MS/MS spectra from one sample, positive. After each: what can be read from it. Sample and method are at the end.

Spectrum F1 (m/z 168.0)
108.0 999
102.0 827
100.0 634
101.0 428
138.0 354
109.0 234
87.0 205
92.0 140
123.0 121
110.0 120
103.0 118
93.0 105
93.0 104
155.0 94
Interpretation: Likely magnesium adduct ion: MgC5H8N2OS+. tR 212 s.

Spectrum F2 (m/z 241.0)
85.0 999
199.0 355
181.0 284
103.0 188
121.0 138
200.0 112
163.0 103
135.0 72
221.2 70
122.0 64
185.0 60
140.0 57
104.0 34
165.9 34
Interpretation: Reads as inorganic or metal-containing ion. tR 215 s.

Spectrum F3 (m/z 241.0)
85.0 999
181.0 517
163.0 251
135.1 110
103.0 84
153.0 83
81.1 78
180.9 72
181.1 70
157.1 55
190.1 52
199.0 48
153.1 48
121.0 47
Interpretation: Reads as inorganic or metal-containing ion. tR 217 s.

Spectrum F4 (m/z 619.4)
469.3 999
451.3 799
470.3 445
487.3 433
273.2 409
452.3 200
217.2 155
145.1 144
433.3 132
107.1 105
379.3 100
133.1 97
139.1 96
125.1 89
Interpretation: Tentatively CC1CC2OC3(OC2C(C)(C)O)C1C1(C)CCC24CC25CCC(OC2OCC(O)C(O)C2O)C(C)(C)C5CC=C4C1(C)C3O or a related isomer (C35H54O9, [M+H]+). tR 224 s.
Ranked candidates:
- CC1CC2OC3(OC2C(C)(C)O)C1C1(C)CCC24CC25CCC(OC2OCC(O)C(O)C2O)C(C)(C)C5CC=C4C1(C)C3O as [M+H]+ 0.54
- CC1CC2OC3(OC2C(C)(C)O)C1C1(C)CC=C2C(CCC4C(C)(C)C(OC5OCC(O)C(O)C5O)CC5CC254)C1(C)C3O as [M+H]+ 0.10
- Cimiside A, CC1CC2OC3(OC2C(C)(C)O)C(O)C2(C)C4CCC5C(C)(C)C(OC6OCC(O)C(O)C6O)CCC56CC46CC(O)C2(C)C13 as [M+H-H2O]+ 0.08
- CC1CC2OC3(CC4(C)C5=CCC6C(C)(C)C(OC7OCC(O)C(O)C7O)CCC67CC57C(O)CC4(C)C13)OC2C(C)(C)O as [M+H]+ 0.06
- 12beta-Hydroxycimigenol 3-O-arabinopyranoside, CC1CC2OC3(OC2C(C)(C)O)C(O)C2(C)C4CCC5C(CCC(OC6OCC(O)C(O)C6O)C5(C)C)C45CC5C(O)C2(C)C13 as [M+H-H2O]+ 0.04
- something else 0.18

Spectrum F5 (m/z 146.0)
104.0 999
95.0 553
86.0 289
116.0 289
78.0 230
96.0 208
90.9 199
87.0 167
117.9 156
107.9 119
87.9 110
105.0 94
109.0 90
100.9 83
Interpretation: Reads as inorganic or metal-containing ion. This scan alone may not settle the call. tR 225 s.

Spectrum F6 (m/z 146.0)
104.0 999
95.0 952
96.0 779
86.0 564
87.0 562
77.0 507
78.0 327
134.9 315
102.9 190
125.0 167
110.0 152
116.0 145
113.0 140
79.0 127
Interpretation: Reads as inorganic or metal-containing ion. This scan alone may not settle the call. tR 226 s.

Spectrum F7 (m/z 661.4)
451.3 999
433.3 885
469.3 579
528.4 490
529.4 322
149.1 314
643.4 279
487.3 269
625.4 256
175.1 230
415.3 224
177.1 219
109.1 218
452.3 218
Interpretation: Ion C37H57O10+, likely [M+H]+ of C37H56O10; structure open. tR 227 s.
Ranked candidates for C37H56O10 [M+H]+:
- CC(=O)OC(C)(C)C1OC23OC1CC(C)C2C1(C)CCC24CC25CCC(OC2OCC(O)C(O)C2O)C(C)(C)C5CC=C4C1(C)C3O 0.21
- CC(=O)OC1C(O)COC(OC2CCC34CC35CCC3(C)C6C(C)CC7OC6(OC7C(C)(C)O)C(O)C3(C)C5=CCC4C2(C)C)C1O 0.16
- CC(=O)OC1C(OC2CCC34CC35CCC3(C)C6C(C)CC7OC6(OC7C(C)(C)O)C(O)C3(C)C5=CCC4C2(C)C)OCC(O)C1O 0.13
- something else 0.50

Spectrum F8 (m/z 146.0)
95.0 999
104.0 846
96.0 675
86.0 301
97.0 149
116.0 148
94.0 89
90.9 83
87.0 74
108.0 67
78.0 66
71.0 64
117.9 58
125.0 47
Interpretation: Reads as inorganic or metal-containing ion. This scan alone may not settle the call. tR 228 s.

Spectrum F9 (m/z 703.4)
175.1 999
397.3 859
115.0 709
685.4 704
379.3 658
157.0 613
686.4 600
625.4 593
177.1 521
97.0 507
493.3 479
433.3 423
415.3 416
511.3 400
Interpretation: Best ion formula, uncertain: C39H59O11+. tR 239 s.

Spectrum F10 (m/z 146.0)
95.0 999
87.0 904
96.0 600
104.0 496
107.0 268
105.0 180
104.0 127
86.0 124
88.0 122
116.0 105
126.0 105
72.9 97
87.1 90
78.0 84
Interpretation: Reads as inorganic or metal-containing ion. This scan alone may not settle the call. tR 240 s.

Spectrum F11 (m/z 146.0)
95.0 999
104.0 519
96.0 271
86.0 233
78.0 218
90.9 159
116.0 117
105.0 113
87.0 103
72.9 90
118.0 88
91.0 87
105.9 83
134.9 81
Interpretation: Reads as inorganic or metal-containing ion. This scan alone may not settle the call. tR 242 s.

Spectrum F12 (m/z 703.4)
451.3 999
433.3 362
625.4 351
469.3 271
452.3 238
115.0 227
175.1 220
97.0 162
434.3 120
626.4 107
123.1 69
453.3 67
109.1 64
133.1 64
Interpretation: Best ion formula, uncertain: C39H59O11+. tR 255 s.

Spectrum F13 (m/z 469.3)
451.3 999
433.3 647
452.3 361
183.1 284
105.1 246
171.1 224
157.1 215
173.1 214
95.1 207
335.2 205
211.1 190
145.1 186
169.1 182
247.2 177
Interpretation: Best ion formula, uncertain: C30H45O4+. tR 257 s.

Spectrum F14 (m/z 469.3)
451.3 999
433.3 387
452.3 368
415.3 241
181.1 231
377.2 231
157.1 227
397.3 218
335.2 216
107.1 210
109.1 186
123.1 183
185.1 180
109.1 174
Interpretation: Tentatively 11-Anhydro-16-oxoalisol A, CC(CC(O)C(O)C(C)(C)O)C1=C2C=CC3C4(C)CCC(=O)C(C)(C)C4CCC3(C)C2(C)CC1=O (C30H46O5, [M+H-H2O]+). This scan alone may not settle the call. tR 259 s.
Ranked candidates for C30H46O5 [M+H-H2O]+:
- 11-Anhydro-16-oxoalisol A, CC(CC(O)C(O)C(C)(C)O)C1=C2C=CC3C4(C)CCC(=O)C(C)(C)C4CCC3(C)C2(C)CC1=O 0.63
- Alisol C, CC(CC(O)C1OC1(C)C)C1=C2CC(O)C3C4(C)CCC(=O)C(C)(C)C4CCC3(C)C2(C)CC1=O 0.05
- Cimigenol-3-one, CC1CC2OC3(OC2C(C)(C)O)C1C1(C)CCC24CC25CCC(=O)C(C)(C)C5CCC4C1(C)C3O 0.04
- something else 0.28

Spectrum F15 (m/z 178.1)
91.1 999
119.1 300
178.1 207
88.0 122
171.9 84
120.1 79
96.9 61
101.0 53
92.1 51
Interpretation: The ion is C11H16NO+. This scan alone may not settle the call. tR 264 s.

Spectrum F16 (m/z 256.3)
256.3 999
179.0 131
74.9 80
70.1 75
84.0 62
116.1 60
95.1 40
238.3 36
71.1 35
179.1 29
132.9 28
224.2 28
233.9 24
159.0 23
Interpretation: Best ion formula, uncertain: C16H34NO+. This scan alone may not settle the call. tR 300 s.

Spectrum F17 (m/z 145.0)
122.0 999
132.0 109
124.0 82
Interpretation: Best ion formula, uncertain: C5H2N2NaS+. This scan alone may not settle the call. tR 324 s.

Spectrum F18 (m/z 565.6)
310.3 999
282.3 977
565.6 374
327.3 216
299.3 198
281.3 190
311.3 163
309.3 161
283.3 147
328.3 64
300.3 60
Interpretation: Tentatively N-[2-(hexadecanoylamino)ethyl]octadecanamide, CCCCCCCCCCCCCCCCCC(=O)NCCNC(=O)CCCCCCCCCCCCCCC or a related isomer (C36H72N2O2, [M+H]+). This scan alone may not settle the call. tR 340 s.
Ranked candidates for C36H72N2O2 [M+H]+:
- N-[2-(hexadecanoylamino)ethyl]octadecanamide, CCCCCCCCCCCCCCCCCC(=O)NCCNC(=O)CCCCCCCCCCCCCCC 0.69
- something else 0.31

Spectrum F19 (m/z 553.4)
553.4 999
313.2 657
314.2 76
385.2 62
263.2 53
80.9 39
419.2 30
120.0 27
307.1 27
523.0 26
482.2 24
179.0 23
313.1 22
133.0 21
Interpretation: Tentatively vitamin e succinate, Cc1c(C)c2c(c(C)c1OC(=O)CCC(=O)O)CCC(C)(CCCC(C)CCCC(C)CCCC(C)C)O2 or a related isomer (C33H54O5, [M+Na]+). This scan alone may not settle the call. tR 350 s.
Ranked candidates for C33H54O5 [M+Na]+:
- vitamin e succinate, Cc1c(C)c2c(c(C)c1OC(=O)CCC(=O)O)CCC(C)(CCCC(C)CCCC(C)CCCC(C)C)O2 0.56
- CC(=O)Oc1c(C)c(C)c2c(c1C)CC(OC(C)=O)C(C)(CCCC(C)CCCC(C)CCCC(C)C)O2 0.03
- CC(=O)OCC(=O)Oc1c(C)c(C)c2c(c1C)CCC(C)(CCCC(C)CCCC(C)CCCC(C)C)O2 0.03
- something else 0.38

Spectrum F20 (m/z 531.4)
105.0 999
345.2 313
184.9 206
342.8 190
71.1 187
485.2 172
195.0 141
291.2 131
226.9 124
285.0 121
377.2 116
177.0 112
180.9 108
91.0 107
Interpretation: Tentatively Didodecyl 3,3'-sulphinylbispropionate, CCCCCCCCCCCCOC(=O)CC[S+]([O-])CCC(=O)OCCCCCCCCCCCC or a related isomer (C30H58O5S, [M+H]+). tR 350 s.
Ranked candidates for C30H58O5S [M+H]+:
- Didodecyl 3,3'-sulphinylbispropionate, CCCCCCCCCCCCOC(=O)CC[S+]([O-])CCC(=O)OCCCCCCCCCCCC 0.50
- something else 0.50

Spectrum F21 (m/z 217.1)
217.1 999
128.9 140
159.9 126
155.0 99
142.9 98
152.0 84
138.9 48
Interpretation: Reads as inorganic or metal-containing ion. This scan alone may not settle the call. tR 360 s.

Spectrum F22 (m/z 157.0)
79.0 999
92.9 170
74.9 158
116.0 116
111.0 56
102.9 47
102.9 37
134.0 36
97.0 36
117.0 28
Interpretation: The ion is C4H13O2S2+. This scan alone may not settle the call. tR 362 s.

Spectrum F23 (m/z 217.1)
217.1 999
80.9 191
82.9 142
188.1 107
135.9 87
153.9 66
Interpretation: Reads as inorganic or metal-containing ion. This scan alone may not settle the call. tR 366 s.

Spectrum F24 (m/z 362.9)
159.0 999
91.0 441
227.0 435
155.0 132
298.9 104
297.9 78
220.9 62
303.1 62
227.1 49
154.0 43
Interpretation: Reads as inorganic or metal-containing ion. tR 418 s.

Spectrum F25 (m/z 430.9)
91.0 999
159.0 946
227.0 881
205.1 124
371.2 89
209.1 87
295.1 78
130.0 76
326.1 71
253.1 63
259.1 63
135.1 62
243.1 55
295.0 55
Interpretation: Reads as inorganic or metal-containing ion. tR 421 s.

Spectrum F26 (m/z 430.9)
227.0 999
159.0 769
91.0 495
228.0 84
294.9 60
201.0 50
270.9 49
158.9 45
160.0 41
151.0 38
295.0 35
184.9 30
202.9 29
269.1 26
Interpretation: Reads as inorganic or metal-containing ion. tR 422 s.

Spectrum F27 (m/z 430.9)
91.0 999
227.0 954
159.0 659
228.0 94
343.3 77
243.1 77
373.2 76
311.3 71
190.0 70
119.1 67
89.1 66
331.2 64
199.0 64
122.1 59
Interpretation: Reads as inorganic or metal-containing ion. tR 423 s.

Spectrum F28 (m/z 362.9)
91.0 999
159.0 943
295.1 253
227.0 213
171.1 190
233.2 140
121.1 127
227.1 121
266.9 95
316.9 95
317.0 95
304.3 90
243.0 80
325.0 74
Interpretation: Likely salt cluster ion: C2H9O10SNa6+. tR 430 s.

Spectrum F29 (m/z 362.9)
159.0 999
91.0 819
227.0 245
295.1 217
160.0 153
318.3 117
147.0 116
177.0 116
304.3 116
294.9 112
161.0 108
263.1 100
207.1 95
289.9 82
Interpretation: Reads as inorganic or metal-containing ion. This scan alone may not settle the call. tR 432 s.

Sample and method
Instrument: Maxis II HD Bruker q-TOF
Study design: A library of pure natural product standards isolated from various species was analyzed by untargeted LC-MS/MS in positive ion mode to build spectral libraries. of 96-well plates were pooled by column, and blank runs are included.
Run type: standard
Project: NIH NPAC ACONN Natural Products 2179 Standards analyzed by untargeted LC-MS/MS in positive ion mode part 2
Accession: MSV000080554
